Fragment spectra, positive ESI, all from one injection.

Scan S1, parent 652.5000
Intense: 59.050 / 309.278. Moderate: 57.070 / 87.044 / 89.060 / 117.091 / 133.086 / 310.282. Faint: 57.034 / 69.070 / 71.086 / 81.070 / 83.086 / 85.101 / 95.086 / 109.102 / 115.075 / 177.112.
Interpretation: [M+NH4]+ of C34H66O10; a weak lead is CCCCCCCCC=CCCCCCCCC(=O)OCCOCCOCCOCCOCCOCCOCCOCCO or something close to it. Likely class: Fatty Acyls. Observed at 320 s.
Assigned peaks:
309.278: C20H37O2+
117.091: C6H13O2+
115.075: C6H11O2+
109.102: C8H13+
95.086: C7H11+
87.044: C4H7O2+
85.101: C6H13+
83.086: C6H11+
81.070: C6H9+
71.086: C5H11+
69.070: C5H9+
59.050: C3H7O+
57.070: C4H9+
57.034: C3H5O+
Possible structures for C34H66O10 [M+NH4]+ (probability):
CCCCCCCCC=CCCCCCCCC(=O)OCCOCCOCCOCCOCCOCCOCCOCCO: 55%
other: 45%

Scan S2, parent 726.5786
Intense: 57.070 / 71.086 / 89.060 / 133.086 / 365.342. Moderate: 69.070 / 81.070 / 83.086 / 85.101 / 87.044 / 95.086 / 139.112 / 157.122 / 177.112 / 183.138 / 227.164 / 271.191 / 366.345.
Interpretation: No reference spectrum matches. Formula: undetermined. Low-mass fragments fit 95.086 C7H11+, 89.060 C4H9O2+, 87.044 C4H7O2+, 85.101 C6H13+, 83.086 C6H11+, 81.070 C6H9+, 71.086 C5H11+, 69.070 C5H9+, 57.070 C4H9+. Often a marker: 89.060 (polyethylene glycol unit); isomers are possible. Observed at 321 s.

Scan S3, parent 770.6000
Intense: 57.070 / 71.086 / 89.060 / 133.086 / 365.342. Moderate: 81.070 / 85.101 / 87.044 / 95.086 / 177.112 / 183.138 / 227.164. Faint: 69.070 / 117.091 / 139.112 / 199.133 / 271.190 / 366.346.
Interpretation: Ion C40H84NO12+, likely [M+NH4]+ of C40H80O12; structure open. This scan alone may not settle the call. Observed at 321 s.
Assigned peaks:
365.342: C24H45O2+
271.190: C15H27O4+
227.164: C13H23O3+
199.133: C11H19O3+
183.138: C11H19O2+
177.112: C8H17O4+
139.112: C9H15O+
133.086: C6H13O3+
117.091: C6H13O2+
95.086: C7H11+
89.060: C4H9O2+
87.044: C4H7O2+
85.101: C6H13+
81.070: C6H9+
71.086: C5H11+
69.070: C5H9+
57.070: C4H9+
Possible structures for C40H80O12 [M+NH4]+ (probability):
CCCCCCCCC=CCCCCCCCCOCCOCCOCCOCCOCCOCCOCCOCCOCCOCCOCCO (in silico): 15%
other: 85%

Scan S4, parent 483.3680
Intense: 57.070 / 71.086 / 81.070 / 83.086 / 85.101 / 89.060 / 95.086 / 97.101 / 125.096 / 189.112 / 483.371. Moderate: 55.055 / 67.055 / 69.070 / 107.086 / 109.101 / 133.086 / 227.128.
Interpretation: Best ion formula, uncertain: C28H51O6+. Possibly formed in the source. Observed at 322 s.
Assigned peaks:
483.371: C28H51O6+ precursor
227.128: C12H19O4+
189.112: C9H17O4+
125.096: C8H13O+
109.101: C8H13+
107.086: C8H11+
97.101: C7H13+
95.086: C7H11+
85.101: C6H13+
83.086: C6H11+
81.070: C6H9+
71.086: C5H11+
69.070: C5H9+
67.055: C5H7+
57.070: C4H9+
55.055: C4H7+

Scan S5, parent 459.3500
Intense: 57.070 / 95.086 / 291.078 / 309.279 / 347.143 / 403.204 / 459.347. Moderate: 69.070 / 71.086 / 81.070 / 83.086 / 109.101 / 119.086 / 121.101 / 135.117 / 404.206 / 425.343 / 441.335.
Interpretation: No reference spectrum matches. Formula: undetermined. Low-mass fragments fit 135.117 C10H15+, 121.101 C9H13+, 119.086 C9H11+, 109.101 C8H13+, 95.086 C7H11+, 83.086 C6H11+, 81.070 C6H9+, 71.086 C5H11+, 69.070 C5H9+, 57.070 C4H9+. Observed at 322 s.

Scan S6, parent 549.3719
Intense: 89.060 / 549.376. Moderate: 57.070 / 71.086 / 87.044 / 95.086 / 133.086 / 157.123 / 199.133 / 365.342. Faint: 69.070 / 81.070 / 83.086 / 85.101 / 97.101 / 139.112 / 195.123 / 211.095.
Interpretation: Best ion formula, uncertain: C30H54NaO7+. Observed at 323 s.
Assigned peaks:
549.376: C30H54NaO7+ precursor
365.342: C24H45O2+
211.095: C9H16NaO4+
199.133: C11H19O3+
195.123: C8H19O5+
157.123: C9H17O2+
139.112: C9H15O+
97.101: C7H13+
95.086: C7H11+
87.044: C4H7O2+
85.101: C6H13+
83.086: C6H11+
81.070: C6H9+
71.086: C5H11+
69.070: C5H9+
57.070: C4H9+

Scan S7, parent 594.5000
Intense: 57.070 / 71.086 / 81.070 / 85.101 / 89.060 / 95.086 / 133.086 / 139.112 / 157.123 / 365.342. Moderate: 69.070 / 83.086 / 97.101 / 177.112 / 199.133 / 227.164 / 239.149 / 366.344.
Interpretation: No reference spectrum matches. Formula: undetermined. Low-mass fragments fit 97.101 C7H13+, 95.086 C7H11+, 89.060 C4H9O2+, 85.101 C6H13+, 83.086 C6H11+, 81.070 C6H9+, 71.086 C5H11+, 69.070 C5H9+, 57.070 C4H9+. Often a marker: 89.060 (polyethylene glycol unit); isomers are possible. Observed at 323 s.

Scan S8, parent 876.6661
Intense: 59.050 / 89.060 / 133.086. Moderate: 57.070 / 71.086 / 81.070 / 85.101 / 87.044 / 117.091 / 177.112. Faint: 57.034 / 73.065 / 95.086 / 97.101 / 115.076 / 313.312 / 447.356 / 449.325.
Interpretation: [M+NH4]+ of C44H90O15; a weak lead is CCCCCCCCCCCCCCCCOCCOCCOCCOCCOCCOCCOCCOCCOCCOCCOCCOCCOCCOCCO or something close to it. This scan alone may not settle the call. Observed at 324 s.
Assigned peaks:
449.325: C27H45O5+
313.312: C20H41O2+
177.112: C8H17O4+
133.086: C6H13O3+
117.091: C6H13O2+
115.076: C6H11O2+
97.101: C7H13+
95.086: C7H11+
89.060: C4H9O2+
87.044: C4H7O2+
85.101: C6H13+
81.070: C6H9+
73.065: C4H9O+
71.086: C5H11+
59.050: C3H7O+
57.070: C4H9+
57.034: C3H5O+
Possible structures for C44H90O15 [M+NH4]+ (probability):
CCCCCCCCCCCCCCCCOCCOCCOCCOCCOCCOCCOCCOCCOCCOCCOCCOCCOCCOCCO: 34%
other: 66%

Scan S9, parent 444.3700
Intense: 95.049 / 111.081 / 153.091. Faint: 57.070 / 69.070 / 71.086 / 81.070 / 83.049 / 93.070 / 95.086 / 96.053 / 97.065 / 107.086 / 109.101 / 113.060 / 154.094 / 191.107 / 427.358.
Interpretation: Best ion formula, uncertain: C25H50NO5+. Observed at 324 s.
Assigned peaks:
153.091: C9H13O2+
113.060: C6H9O2+
111.081: C7H11O+
95.086: C7H11+
95.049: C6H7O+
93.070: C7H9+

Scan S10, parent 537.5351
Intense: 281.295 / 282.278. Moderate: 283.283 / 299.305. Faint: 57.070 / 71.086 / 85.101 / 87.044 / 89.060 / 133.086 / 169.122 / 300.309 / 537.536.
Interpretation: [M+H]+ of C34H68N2O2; a weak lead is N-[2-(hexadecanoylamino)ethyl]hexadecanamide, CCCCCCCCCCCCCCCC(=O)NCCNC(=O)CCCCCCCCCCCCCCC or something close to it. Likely class: Fatty Acyls. Observed at 324 s.
Assigned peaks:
537.536: C34H69N2O2+ precursor
299.305: C18H39N2O+
282.278: C18H36NO+
281.295: C18H37N2+
71.086: C5H11+
57.070: C4H9+
Possible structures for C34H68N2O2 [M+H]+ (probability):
N-[2-(hexadecanoylamino)ethyl]hexadecanamide, CCCCCCCCCCCCCCCC(=O)NCCNC(=O)CCCCCCCCCCCCCCC: 67%
other: 33%

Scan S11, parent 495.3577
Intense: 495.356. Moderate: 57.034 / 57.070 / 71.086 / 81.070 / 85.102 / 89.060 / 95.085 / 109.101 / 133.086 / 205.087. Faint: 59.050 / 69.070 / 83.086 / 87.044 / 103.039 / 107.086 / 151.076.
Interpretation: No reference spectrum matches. Formula: undetermined. Low-mass fragments fit 109.101 C8H13+, 107.086 C8H11+, 103.039 C4H7O3+, 95.085 C7H11+, 89.060 C4H9O2+, 87.044 C4H7O2+, 85.102 C6H13+, 83.086 C6H11+, 81.070 C6H9+, 71.086 C5H11+, 69.070 C5H9+, 59.050 C3H7O+, 57.070 C4H9+, 57.034 C3H5O+. Often a marker: 89.060 (polyethylene glycol unit); isomers are possible. Observed at 324 s.

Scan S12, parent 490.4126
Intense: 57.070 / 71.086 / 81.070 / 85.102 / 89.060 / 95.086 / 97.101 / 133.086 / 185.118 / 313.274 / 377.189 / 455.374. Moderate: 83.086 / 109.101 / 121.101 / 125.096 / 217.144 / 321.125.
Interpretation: Best ion formula, uncertain: C27H56NO6+. Observed at 325 s.
Assigned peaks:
455.374: C27H51O5+
313.274: C19H37O3+
217.144: C11H21O4+
185.118: C10H17O3+
125.096: C8H13O+
121.101: C9H13+
109.101: C8H13+
97.101: C7H13+
95.086: C7H11+
85.102: C6H13+
83.086: C6H11+
81.070: C6H9+
71.086: C5H11+
57.070: C4H9+

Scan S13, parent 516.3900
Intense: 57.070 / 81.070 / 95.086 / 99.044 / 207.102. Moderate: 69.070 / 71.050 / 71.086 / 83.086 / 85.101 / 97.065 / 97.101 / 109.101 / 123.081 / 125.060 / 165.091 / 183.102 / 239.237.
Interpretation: Best ion formula, uncertain: C28H54NO7+. Observed at 325 s.
Assigned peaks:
239.237: C16H31O+
207.102: C12H15O3+
183.102: C10H15O3+
165.091: C10H13O2+
125.060: C7H9O2+
123.081: C8H11O+
109.101: C8H13+
99.044: C5H7O2+
97.101: C7H13+
97.065: C6H9O+
95.086: C7H11+
85.101: C6H13+
83.086: C6H11+
81.070: C6H9+
71.086: C5H11+
71.050: C4H7O+
69.070: C5H9+
57.070: C4H9+

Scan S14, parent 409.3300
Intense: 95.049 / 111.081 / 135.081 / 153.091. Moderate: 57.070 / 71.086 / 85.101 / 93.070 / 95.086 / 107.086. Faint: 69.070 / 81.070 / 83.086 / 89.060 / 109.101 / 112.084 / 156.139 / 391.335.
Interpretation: Ion C25H45O4+, likely [M+H]+ of C25H44O4; structure open. Observed at 325 s.
Assigned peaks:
153.091: C9H13O2+
135.081: C9H11O+
111.081: C7H11O+
109.101: C8H13+
107.086: C8H11+
95.086: C7H11+
95.049: C6H7O+
93.070: C7H9+
85.101: C6H13+
83.086: C6H11+
81.070: C6H9+
71.086: C5H11+
69.070: C5H9+
57.070: C4H9+

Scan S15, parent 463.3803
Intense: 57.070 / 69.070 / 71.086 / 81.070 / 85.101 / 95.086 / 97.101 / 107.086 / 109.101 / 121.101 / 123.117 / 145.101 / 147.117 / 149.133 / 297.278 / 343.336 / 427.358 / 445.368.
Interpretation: Ion C29H51O4+, likely [M+H]+ of C29H50O4; structure open. Observed at 327 s.
Assigned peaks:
445.368: C29H49O3+
427.358: C29H47O2+
343.336: C25H43+
297.278: C19H37O2+
149.133: C11H17+
147.117: C11H15+
145.101: C11H13+
123.117: C9H15+
121.101: C9H13+
109.101: C8H13+
107.086: C8H11+
97.101: C7H13+
95.086: C7H11+
85.101: C6H13+
81.070: C6H9+
71.086: C5H11+
69.070: C5H9+
57.070: C4H9+
Possible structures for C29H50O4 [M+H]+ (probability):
CCC(CCC(C)C1CCC2C3COC(=O)C4CC(O)C(O)CC4(C)C3CCC12C)C(C)C: 29%
other: 71%

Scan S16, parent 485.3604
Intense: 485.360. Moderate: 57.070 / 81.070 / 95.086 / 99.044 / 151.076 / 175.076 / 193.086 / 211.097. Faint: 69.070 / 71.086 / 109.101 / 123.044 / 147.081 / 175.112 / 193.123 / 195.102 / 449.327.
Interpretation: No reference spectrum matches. Formula candidates: C31H49O4+ (95% of fragment height). Low-mass fragments fit 109.101 C8H13+, 95.086 C7H11+, 81.070 C6H9+, 71.086 C5H11+, 69.070 C5H9+, 57.070 C4H9+. Observed at 328 s.

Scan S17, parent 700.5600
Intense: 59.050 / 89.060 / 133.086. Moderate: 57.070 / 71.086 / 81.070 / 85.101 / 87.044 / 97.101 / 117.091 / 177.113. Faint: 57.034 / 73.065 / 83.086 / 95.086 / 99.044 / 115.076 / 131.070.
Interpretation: [M+NH4]+ of C36H74O11; a weak lead is CCCCCCCCCCCCCCCCOCCOCCOCCOCCOCCOCCOCCOCCOCCOCCO or something close to it. Observed at 328 s.
Assigned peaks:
177.113: C8H17O4+
133.086: C6H13O3+
131.070: C6H11O3+
117.091: C6H13O2+
115.076: C6H11O2+
99.044: C5H7O2+
97.101: C7H13+
95.086: C7H11+
89.060: C4H9O2+
87.044: C4H7O2+
85.101: C6H13+
83.086: C6H11+
81.070: C6H9+
73.065: C4H9O+
71.086: C5H11+
59.050: C3H7O+
57.070: C4H9+
57.034: C3H5O+
Possible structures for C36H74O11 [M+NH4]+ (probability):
CCCCCCCCCCCCCCCCOCCOCCOCCOCCOCCOCCOCCOCCOCCOCCO: 40%
other: 60%

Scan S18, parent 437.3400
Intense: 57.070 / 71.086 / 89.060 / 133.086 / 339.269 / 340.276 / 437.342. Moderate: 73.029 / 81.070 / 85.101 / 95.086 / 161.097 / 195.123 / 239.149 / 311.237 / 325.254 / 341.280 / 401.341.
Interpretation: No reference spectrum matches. Formula: undetermined. Low-mass fragments fit 95.086 C7H11+, 89.060 C4H9O2+, 85.101 C6H13+, 81.070 C6H9+, 73.029 C3H5O2+, 71.086 C5H11+, 57.070 C4H9+. Often a marker: 89.060 (polyethylene glycol unit); isomers are possible. Observed at 329 s.

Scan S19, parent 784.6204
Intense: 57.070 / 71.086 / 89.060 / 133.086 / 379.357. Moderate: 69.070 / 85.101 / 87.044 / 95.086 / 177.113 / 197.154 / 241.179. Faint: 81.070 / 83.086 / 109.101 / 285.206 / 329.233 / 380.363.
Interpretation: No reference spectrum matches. Formula: undetermined. Low-mass fragments fit 109.101 C8H13+, 95.086 C7H11+, 89.060 C4H9O2+, 87.044 C4H7O2+, 85.101 C6H13+, 83.086 C6H11+, 81.070 C6H9+, 71.086 C5H11+, 69.070 C5H9+, 57.070 C4H9+. Often a marker: 89.060 (polyethylene glycol unit); isomers are possible. Observed at 329 s.

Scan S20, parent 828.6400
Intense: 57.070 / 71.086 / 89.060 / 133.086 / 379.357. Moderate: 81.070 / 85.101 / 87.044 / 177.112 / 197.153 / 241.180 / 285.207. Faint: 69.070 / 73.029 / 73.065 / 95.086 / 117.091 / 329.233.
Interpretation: Ion C43H90NO13+, likely [M+NH4]+ of C43H86O13; structure open. Observed at 329 s.
Assigned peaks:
379.357: C25H47O2+
329.233: C18H33O5+
285.207: C16H29O4+
241.180: C14H25O3+
197.153: C12H21O2+
177.112: C8H17O4+
133.086: C6H13O3+
117.091: C6H13O2+
95.086: C7H11+
89.060: C4H9O2+
87.044: C4H7O2+
85.101: C6H13+
81.070: C6H9+
73.065: C4H9O+
73.029: C3H5O2+
71.086: C5H11+
69.070: C5H9+
57.070: C4H9+

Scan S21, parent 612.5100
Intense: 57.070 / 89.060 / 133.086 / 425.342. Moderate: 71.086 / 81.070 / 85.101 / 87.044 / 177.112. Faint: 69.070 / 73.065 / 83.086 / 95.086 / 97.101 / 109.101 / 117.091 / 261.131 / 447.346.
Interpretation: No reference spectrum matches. Formula: undetermined. Low-mass fragments fit 109.101 C8H13+, 97.101 C7H13+, 95.086 C7H11+, 89.060 C4H9O2+, 87.044 C4H7O2+, 85.101 C6H13+, 83.086 C6H11+, 81.070 C6H9+, 73.065 C4H9O+, 71.086 C5H11+, 69.070 C5H9+, 57.070 C4H9+. Often a marker: 89.060 (polyethylene glycol unit); isomers are possible. Observed at 330 s.

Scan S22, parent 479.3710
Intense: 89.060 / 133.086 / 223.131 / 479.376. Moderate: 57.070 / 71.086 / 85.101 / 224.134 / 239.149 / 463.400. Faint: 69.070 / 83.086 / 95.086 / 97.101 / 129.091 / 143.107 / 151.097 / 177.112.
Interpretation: Best ion formula, uncertain: C27H52NaO5+. Observed at 330 s.
Assigned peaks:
479.376: C27H52NaO5+ precursor
223.131: C11H20NaO3+
151.097: C6H15O4+
143.107: C8H15O2+
129.091: C7H13O2+
97.101: C7H13+
95.086: C7H11+
85.101: C6H13+
83.086: C6H11+
71.086: C5H11+
69.070: C5H9+
57.070: C4H9+

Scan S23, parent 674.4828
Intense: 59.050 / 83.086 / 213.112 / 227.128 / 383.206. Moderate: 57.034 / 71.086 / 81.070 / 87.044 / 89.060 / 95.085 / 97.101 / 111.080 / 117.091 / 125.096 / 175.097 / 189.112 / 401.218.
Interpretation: Best ion formula, uncertain: C36H68NO10+. Observed at 330 s.
Assigned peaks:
401.218: C20H33O8+
227.128: C12H19O4+
213.112: C11H17O4+
189.112: C9H17O4+
175.097: C8H15O4+
125.096: C8H13O+
117.091: C6H13O2+
111.080: C7H11O+
97.101: C7H13+
95.085: C7H11+
87.044: C4H7O2+
83.086: C6H11+
81.070: C6H9+
71.086: C5H11+
59.050: C3H7O+
57.034: C3H5O+

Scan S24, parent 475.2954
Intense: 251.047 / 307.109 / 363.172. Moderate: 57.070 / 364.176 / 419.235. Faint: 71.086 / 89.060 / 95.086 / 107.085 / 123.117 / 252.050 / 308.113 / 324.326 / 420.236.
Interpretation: Ion C28H44O4P+, likely [M+H]+ of C28H43O4P; structure open. Likely class: Organic phosphoric acids and derivatives. Observed at 330 s.
Assigned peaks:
419.235: C24H36O4P+
363.172: C20H28O4P+
307.109: C16H20O4P+
251.047: C12H12O4P+
57.070: C4H9+
Possible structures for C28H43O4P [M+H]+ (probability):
bis(2,4-ditert-butylphenyl) hydrogen phosphate, CC(C)(C)c1ccc(OP(=O)(O)Oc2ccc(C(C)(C)C)cc2C(C)(C)C)c(C(C)(C)C)c1: 30%
bis(2,6-ditert-butylphenyl) hydrogen phosphate, CC(C)(C)c1cccc(C(C)(C)C)c1OP(=O)(O)Oc1c(C(C)(C)C)cccc1C(C)(C)C: 7%
CC(C)(C)CC(C)(C)c1ccc(OP(=O)(O)Oc2ccc(C(C)(C)CC(C)(C)C)cc2)cc1: 4%
bis(3,5-ditert-butylphenyl) hydrogen phosphate, CC(C)(C)c1cc(OP(=O)(O)Oc2cc(C(C)(C)C)cc(C(C)(C)C)c2)cc(C(C)(C)C)c1: 3%
other: 56%

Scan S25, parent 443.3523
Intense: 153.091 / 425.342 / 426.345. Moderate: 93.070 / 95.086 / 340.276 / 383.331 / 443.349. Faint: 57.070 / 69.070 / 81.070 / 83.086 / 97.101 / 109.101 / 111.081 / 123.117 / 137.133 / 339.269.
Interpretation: Ion C29H47O3+, likely [M+H]+ of C29H46O3; structure open. Observed at 331 s.
Assigned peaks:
443.349: C29H47O3+ precursor
425.342: C29H45O2+
383.331: C27H43O+
340.276: C24H36O+•
339.269: C24H35O+
153.091: C9H13O2+
137.133: C10H17+
123.117: C9H15+
111.081: C7H11O+
109.101: C8H13+
97.101: C7H13+
95.086: C7H11+
93.070: C7H9+
83.086: C6H11+
81.070: C6H9+
69.070: C5H9+
57.070: C4H9+
Possible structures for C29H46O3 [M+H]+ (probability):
7-Oxocholesteryl acetate, CC(=O)OC1CCC2(C)C(=CC(=O)C3C2CCC2(C)C(C(C)CCCC(C)C)CCC32)C1: 24%
CC(=O)C1(O)CCC2(C)C(=CC(=O)C3C2CCC2(C)C(C(C)CCCC(C)C)CCC32)C1: 4%
other: 72%

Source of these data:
Sample origin: Homo sapiens
Instrument: Q Exactive
This injection: time: day 2; method: C18 reverse phase, positive ESI, Q Exactive; extract: ethanol-water (9:1); material: arm skin swab
MassIVE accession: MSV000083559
